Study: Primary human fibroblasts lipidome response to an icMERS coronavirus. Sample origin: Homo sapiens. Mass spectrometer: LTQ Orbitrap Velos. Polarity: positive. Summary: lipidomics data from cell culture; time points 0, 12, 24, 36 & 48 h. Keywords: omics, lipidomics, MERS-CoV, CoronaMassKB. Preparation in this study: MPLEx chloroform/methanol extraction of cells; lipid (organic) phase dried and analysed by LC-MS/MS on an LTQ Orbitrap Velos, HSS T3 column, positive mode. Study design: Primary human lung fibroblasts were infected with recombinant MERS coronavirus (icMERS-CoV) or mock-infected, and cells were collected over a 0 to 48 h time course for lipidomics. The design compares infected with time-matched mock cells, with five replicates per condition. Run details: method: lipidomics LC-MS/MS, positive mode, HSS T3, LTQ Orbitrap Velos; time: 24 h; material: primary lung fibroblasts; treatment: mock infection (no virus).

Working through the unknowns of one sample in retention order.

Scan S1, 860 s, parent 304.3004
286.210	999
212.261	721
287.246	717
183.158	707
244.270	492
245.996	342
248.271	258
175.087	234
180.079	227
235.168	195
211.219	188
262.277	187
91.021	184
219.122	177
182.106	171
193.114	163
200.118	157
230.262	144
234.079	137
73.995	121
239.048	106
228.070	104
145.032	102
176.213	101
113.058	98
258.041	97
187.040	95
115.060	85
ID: Best ion formula, uncertain: C21H38N+. Much of the strong signal is not assigned to this ion.

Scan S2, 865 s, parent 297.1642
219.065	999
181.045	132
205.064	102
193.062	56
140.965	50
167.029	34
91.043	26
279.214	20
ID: Composition C23H21+; not identified further. A better scan would help confirm this. Much of the strong signal is not assigned to this ion.

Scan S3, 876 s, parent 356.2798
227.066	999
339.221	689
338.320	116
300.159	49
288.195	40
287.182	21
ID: Composition C20H38NO4+; not identified further. A better scan would help confirm this. Much of the strong signal is not assigned to this ion.

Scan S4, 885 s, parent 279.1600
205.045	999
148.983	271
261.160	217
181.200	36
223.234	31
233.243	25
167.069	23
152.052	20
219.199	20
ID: Best ion formula, uncertain: C16H23O4+. A better scan would help confirm this. Much of the strong signal is not assigned to this ion.

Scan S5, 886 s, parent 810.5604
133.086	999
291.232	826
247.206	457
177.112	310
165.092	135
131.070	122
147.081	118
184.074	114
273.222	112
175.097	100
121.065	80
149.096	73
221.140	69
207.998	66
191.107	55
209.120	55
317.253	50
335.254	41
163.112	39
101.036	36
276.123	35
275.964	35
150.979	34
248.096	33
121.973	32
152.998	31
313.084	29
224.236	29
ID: [M+NH4]+ of C41H76O14; a weak lead is CCCCCCCCCc1ccc(OCCOCCOCCOCCOCCOCCOCCOCCOCCOCCOCCOCCOCCO)cc1 or something close to it. Class: Phenol ethers.
Chance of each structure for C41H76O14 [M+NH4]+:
CCCCCCCCCc1ccc(OCCOCCOCCOCCOCCOCCOCCOCCOCCOCCOCCOCCOCCO)cc1, p=38%
CCC(C)CCC(CC)c1ccc(OCCOCCOCCOCCOCCOCCOCCOCCOCCOCCOCCOCCOCCO)cc1, p=6%
CCCCCCC(C)(C)c1ccc(OCCOCCOCCOCCOCCOCCOCCOCCOCCOCCOCCOCCOCCO)cc1, p=5%
CCCCCC(C)(CC)c1ccc(OCCOCCOCCOCCOCCOCCOCCOCCOCCOCCOCCOCCOCCO)cc1, p=4%
something else, p=47%

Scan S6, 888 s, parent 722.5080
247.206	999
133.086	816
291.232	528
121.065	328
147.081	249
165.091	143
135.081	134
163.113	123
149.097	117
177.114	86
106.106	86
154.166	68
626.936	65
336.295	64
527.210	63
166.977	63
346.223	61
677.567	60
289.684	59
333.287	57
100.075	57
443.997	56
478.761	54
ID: [M+NH4]+ of C37H68O12; a weak lead is CCCCCCCCCc1ccc(OCCOCCOCCOCCOCCOCCOCCOCCOCCOCCOCCO)cc1 or something close to it. Class: Phenol ethers.
Chance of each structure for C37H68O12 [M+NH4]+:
CCCCCCCCCc1ccc(OCCOCCOCCOCCOCCOCCOCCOCCOCCOCCOCCO)cc1, p=39%
CCCCCCC(C)(C)c1ccc(OCCOCCOCCOCCOCCOCCOCCOCCOCCOCCOCCO)cc1, p=5%
CCC(C)CCC(CC)c1ccc(OCCOCCOCCOCCOCCOCCOCCOCCOCCOCCOCCO)cc1, p=5%
CCCCCC(C)(CC)c1ccc(OCCOCCOCCOCCOCCOCCOCCOCCOCCOCCOCCO)cc1, p=4%
something else, p=47%

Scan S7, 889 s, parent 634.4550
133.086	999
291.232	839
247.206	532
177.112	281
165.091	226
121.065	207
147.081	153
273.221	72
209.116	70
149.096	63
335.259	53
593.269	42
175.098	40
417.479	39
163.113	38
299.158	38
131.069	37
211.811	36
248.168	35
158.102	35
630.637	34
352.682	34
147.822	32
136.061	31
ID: [M+NH4]+ of C33H60O10; best candidate, uncertain: Nonoxynol-9, CCCCCCCCCc1ccc(OCCOCCOCCOCCOCCOCCOCCOCCOCCO)cc1. Class: Phenol ethers.
Chance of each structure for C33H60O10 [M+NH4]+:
Nonoxynol-9, CCCCCCCCCc1ccc(OCCOCCOCCOCCOCCOCCOCCOCCOCCO)cc1, p=66%
CCC(C)CC(C)(CC)c1ccc(OCCOCCOCCOCCOCCOCCOCCOCCOCCO)cc1, p=6%
CCC(C)CCC(CC)c1ccc(OCCOCCOCCOCCOCCOCCOCCOCCOCCO)cc1, p=5%
CCCCCCC(C)(C)c1ccc(OCCOCCOCCOCCOCCOCCOCCOCCOCCO)cc1, p=4%
something else, p=19%

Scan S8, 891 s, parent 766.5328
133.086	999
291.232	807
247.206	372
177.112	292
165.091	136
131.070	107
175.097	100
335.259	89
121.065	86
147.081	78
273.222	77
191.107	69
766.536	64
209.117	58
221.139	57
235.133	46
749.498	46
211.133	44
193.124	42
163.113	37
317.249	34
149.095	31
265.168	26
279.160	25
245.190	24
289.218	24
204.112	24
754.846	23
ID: [M+NH4]+ of C39H72O13; a weak lead is CCCCCCCCCc1ccc(OCCOCCOCCOCCOCCOCCOCCOCCOCCOCCOCCOCCO)cc1 or something close to it. Class: Phenol ethers.
Chance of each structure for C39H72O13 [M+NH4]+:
CCCCCCCCCc1ccc(OCCOCCOCCOCCOCCOCCOCCOCCOCCOCCOCCOCCO)cc1, p=36%
CCC(C)CCC(CC)c1ccc(OCCOCCOCCOCCOCCOCCOCCOCCOCCOCCOCCOCCO)cc1, p=4%
CCCCCCC(C)(C)c1ccc(OCCOCCOCCOCCOCCOCCOCCOCCOCCOCCOCCOCCO)cc1, p=3%
something else, p=57%

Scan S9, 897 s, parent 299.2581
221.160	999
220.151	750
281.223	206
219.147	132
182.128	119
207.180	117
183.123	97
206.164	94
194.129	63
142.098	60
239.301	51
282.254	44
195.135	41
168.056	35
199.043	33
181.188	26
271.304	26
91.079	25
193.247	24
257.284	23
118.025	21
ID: Best ion formula, uncertain: C18H35O3+. A better scan would help confirm this. Much of the strong signal is not assigned to this ion.

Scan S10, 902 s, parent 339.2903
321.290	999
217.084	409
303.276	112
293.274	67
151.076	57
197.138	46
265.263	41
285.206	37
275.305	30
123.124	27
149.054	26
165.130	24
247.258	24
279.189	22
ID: Composition C21H39O3+; not identified further. A better scan would help confirm this. Much of the strong signal is not assigned to this ion.

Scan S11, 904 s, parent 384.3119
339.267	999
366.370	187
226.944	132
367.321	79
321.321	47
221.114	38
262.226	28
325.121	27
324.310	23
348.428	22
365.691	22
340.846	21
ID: Best ion formula, uncertain: C22H42NO4+. A better scan would help confirm this. Much of the strong signal is not assigned to this ion.

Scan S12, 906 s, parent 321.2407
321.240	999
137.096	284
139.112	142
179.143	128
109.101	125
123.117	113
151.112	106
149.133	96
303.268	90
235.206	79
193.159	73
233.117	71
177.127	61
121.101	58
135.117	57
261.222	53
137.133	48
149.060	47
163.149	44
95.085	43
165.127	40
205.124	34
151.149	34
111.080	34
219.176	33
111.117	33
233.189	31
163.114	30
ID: Best ion formula, uncertain: C18H34NaO3+. This ion alone may not settle the call.

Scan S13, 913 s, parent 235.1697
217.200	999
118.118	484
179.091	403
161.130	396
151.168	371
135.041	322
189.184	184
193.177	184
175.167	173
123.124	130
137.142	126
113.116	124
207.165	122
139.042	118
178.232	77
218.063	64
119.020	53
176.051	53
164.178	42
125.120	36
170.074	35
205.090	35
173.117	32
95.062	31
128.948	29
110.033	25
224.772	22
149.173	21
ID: Composition C15H23O2+; not identified further. A better scan would help confirm this. Much of the strong signal is not assigned to this ion.

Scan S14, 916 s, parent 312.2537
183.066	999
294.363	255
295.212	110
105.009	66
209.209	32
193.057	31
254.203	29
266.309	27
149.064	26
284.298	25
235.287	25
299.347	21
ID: Best ion formula, uncertain: C18H34NO3+. A better scan would help confirm this. Much of the strong signal is not assigned to this ion.

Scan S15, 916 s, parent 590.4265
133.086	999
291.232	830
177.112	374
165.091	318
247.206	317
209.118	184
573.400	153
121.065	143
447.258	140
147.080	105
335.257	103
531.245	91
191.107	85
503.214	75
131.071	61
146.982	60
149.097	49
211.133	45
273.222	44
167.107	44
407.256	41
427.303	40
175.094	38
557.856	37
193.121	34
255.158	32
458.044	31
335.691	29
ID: [M+NH4]+ of C31H56O9; a weak lead is CCCCCCCCCc1ccc(OCCOCCOCCOCCOCCOCCOCCOCCO)cc1 or something close to it. Class: Phenol ethers.
Chance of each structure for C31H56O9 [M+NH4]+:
CCCCCCCCCc1ccc(OCCOCCOCCOCCOCCOCCOCCOCCO)cc1, p=35%
CCCCCCC(C)(C)c1ccc(OCCOCCOCCOCCOCCOCCOCCOCCO)cc1, p=8%
CCCCC(CCCC)c1ccc(OCCOCCOCCOCCOCCOCCOCCOCCO)cc1, p=4%
CCC(C)CCC(CC)c1ccc(OCCOCCOCCOCCOCCOCCOCCOCCO)cc1, p=4%
something else, p=49%
